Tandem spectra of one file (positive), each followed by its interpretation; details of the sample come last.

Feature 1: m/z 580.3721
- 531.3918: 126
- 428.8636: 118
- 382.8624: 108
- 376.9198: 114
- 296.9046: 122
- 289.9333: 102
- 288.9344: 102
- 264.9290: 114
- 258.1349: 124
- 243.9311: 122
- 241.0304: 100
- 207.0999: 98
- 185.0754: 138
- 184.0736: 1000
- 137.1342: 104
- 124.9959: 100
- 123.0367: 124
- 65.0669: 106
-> Best ion formula, uncertain: C32H55NO6P+. This scan alone may not settle the call. RT 6.7 min.

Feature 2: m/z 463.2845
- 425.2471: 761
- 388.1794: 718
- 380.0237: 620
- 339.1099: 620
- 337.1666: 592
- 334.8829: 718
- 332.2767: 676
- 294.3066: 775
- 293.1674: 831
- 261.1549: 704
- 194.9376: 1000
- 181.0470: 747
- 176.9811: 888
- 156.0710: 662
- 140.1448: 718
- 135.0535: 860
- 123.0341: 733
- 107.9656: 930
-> Best ion formula, uncertain: C23H44O7P+. Another ion of the same compound would help confirm this. RT 6.9 min.

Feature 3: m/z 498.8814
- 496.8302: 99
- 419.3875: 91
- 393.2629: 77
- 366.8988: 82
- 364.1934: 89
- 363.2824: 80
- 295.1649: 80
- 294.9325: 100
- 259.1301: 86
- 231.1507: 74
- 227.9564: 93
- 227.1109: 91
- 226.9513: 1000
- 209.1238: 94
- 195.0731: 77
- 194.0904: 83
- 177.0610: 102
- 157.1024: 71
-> Reads as inorganic or metal-containing ion. This scan alone may not settle the call. RT 8.9 min.

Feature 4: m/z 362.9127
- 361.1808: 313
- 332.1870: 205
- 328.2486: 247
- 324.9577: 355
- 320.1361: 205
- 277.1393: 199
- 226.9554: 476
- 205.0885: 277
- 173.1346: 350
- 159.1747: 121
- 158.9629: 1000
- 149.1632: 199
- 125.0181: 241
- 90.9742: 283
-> Reads as inorganic or metal-containing ion. This scan alone may not settle the call. RT 9.2 min.

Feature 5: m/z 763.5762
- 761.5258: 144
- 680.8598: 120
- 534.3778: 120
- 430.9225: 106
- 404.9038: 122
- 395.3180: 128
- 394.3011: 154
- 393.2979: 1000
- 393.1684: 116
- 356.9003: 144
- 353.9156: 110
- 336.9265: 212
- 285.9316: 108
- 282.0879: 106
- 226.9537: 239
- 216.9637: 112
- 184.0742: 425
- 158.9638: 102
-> Best ion formula, uncertain: C44H80N2O6P+. RT 9.3 min.

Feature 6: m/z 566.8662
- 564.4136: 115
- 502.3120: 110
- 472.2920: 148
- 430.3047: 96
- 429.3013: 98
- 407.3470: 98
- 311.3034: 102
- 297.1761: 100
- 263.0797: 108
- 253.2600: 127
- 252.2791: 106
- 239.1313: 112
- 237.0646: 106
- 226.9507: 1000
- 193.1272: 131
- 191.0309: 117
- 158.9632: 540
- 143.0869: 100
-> Reads as inorganic or metal-containing ion. This scan alone may not settle the call. RT 9.3 min.

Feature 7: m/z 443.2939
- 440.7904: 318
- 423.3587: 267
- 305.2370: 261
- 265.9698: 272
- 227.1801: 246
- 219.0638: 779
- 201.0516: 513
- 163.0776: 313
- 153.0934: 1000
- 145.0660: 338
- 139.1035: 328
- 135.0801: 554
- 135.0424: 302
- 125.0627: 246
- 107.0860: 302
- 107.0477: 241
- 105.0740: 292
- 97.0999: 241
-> Best ion formula, uncertain: C26H39N2O4+. RT 9.4 min.

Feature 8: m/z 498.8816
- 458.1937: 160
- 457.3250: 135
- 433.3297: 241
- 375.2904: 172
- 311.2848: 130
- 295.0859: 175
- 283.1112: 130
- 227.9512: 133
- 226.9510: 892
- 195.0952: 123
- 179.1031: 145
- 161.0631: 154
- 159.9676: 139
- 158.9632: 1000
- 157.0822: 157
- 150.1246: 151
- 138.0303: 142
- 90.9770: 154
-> Reads as inorganic or metal-containing ion. This scan alone may not settle the call. RT 9.5 min.

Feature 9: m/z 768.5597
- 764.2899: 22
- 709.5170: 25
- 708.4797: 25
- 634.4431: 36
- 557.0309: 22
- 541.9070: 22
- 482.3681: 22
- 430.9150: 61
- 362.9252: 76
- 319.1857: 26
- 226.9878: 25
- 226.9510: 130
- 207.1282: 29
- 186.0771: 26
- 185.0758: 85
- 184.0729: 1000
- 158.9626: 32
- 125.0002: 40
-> C43H79NO8P+; most likely C43H78NO8P as [M+H]+. No structure assigned. Likely class: Glycerophospholipids. RT 9.7 min.
Peak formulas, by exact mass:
- 125.0002 C2H6O4P+
- 184.0729 C5H15NO4P+

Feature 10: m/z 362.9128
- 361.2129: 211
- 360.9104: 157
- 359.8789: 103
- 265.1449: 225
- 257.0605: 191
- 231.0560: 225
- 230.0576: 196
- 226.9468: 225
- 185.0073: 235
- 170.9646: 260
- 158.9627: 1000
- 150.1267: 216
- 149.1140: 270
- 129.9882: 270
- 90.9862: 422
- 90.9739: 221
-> Reads as inorganic or metal-containing ion. This scan alone may not settle the call. RT 9.8 min.

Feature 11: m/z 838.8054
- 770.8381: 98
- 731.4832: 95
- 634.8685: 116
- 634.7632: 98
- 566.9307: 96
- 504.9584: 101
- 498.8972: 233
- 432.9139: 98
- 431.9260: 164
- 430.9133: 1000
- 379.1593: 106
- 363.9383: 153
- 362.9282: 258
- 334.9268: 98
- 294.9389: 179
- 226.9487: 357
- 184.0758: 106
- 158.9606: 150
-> Reads as salt cluster ion (C9H11N2O25Na11K+). This scan alone may not settle the call. RT 10.0 min.

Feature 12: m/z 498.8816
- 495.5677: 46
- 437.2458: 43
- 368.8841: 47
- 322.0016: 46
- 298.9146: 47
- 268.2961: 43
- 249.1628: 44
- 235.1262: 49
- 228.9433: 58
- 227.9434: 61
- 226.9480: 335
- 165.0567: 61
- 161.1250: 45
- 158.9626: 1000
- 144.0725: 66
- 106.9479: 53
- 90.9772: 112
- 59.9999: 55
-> Reads as inorganic or metal-containing ion. RT 10.1 min.

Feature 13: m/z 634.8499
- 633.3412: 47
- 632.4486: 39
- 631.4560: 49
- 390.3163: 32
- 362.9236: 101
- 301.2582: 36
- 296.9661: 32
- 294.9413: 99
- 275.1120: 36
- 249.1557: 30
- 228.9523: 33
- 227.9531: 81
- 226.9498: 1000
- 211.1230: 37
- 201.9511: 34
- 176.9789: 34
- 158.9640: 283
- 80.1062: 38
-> Reads as inorganic or metal-containing ion. RT 10.2 min.

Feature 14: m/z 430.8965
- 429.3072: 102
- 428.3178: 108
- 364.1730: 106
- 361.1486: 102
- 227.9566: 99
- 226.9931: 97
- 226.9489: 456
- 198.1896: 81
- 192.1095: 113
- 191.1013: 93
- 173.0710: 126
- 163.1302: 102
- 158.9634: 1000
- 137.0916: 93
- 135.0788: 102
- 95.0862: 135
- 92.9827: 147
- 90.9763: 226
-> Reads as inorganic or metal-containing ion. This scan alone may not settle the call. RT 10.2 min.

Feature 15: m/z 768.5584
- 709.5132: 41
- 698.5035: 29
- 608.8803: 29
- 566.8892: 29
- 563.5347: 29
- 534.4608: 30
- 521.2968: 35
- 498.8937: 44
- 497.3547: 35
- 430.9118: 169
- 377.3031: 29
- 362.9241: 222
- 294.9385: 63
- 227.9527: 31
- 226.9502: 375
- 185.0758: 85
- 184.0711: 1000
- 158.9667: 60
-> C43H79NO8P+; most likely C43H78NO8P as [M+H]+. No structure assigned. RT 10.3 min.
Peak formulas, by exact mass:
- 184.0711 C5H15NO4P+
- 709.5132 C41H74O7P+

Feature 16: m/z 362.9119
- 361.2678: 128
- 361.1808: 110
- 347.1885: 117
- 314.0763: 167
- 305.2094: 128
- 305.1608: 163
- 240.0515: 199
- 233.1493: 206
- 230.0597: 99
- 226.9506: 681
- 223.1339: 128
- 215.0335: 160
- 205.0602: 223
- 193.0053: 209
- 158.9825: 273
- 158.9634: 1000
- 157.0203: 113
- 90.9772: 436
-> Reads as inorganic or metal-containing ion. This scan alone may not settle the call. RT 10.4 min.

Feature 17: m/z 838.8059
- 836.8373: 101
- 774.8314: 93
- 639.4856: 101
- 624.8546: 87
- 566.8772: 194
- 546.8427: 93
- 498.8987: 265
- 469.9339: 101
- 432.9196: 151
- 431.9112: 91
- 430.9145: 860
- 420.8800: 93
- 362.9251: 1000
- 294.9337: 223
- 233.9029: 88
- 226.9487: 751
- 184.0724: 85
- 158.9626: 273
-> Reads as salt cluster ion (C9H11N2O25Na11K+). This scan alone may not settle the call. RT 10.5 min.

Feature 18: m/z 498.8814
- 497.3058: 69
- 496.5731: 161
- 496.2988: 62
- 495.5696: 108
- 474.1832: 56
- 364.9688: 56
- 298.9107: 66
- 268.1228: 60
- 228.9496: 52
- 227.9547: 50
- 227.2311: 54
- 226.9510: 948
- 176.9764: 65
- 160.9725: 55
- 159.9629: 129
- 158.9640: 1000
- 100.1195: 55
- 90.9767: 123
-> Reads as inorganic or metal-containing ion. RT 10.6 min.

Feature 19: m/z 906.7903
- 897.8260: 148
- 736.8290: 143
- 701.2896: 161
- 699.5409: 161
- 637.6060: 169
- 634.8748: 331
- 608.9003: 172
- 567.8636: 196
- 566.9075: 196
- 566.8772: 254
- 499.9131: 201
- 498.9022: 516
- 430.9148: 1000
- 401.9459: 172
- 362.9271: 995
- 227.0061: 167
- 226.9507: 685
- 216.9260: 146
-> Reads as salt cluster ion (C10H15O27S2Na12+). This scan alone may not settle the call. RT 10.6 min.

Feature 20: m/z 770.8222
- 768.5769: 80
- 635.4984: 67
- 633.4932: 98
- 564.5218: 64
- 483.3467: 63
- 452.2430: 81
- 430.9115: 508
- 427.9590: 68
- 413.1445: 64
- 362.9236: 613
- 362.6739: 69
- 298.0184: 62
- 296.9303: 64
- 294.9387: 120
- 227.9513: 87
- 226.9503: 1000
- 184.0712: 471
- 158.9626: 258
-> Reads as salt cluster ion (C8H13O23S2Na10+). RT 10.7 min.

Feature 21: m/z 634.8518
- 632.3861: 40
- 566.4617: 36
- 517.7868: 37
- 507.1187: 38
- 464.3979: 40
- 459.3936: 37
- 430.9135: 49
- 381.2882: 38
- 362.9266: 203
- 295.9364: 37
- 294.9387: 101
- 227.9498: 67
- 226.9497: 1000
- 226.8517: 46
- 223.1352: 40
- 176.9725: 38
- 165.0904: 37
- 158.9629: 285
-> Reads as inorganic or metal-containing ion. RT 10.7 min.

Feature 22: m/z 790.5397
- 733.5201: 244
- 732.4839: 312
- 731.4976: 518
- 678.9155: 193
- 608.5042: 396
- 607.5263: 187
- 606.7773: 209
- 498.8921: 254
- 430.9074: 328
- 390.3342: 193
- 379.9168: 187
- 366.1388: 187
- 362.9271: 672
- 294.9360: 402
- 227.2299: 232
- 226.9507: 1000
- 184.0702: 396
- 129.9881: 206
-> Best ion formula, uncertain: C45H77NO8P+. Much of the strong signal is not assigned to this ion. RT 10.8 min.

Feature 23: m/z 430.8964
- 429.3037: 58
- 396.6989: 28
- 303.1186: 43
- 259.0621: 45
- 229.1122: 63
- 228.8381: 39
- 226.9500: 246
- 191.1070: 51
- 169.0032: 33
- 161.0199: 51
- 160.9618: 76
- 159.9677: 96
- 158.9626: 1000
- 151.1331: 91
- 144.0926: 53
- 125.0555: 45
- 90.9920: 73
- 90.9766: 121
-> Reads as inorganic or metal-containing ion. RT 10.8 min.

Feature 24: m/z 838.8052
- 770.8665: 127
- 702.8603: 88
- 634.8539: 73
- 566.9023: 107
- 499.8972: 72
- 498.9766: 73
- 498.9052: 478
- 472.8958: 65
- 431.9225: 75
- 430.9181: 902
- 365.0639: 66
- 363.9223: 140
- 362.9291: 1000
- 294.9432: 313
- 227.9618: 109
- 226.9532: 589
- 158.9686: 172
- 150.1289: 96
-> Reads as salt cluster ion (C9H11N2O25Na11K+). RT 11.1 min.

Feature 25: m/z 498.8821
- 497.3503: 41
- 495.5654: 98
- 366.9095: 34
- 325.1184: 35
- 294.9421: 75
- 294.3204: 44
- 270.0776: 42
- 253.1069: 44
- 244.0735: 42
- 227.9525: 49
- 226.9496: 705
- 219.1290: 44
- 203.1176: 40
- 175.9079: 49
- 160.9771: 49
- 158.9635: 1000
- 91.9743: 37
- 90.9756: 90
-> Reads as inorganic or metal-containing ion. RT 11.2 min.

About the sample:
Species: Acropora yongei
MS platform: maXis
Sample: method: C18 UPLC, positive ESI, maXis Q-TOF; material: coral tissue extract; extract: 70% methanol
Title: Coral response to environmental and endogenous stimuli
Keywords: coral, bleaching, growth, ontogeny
Repository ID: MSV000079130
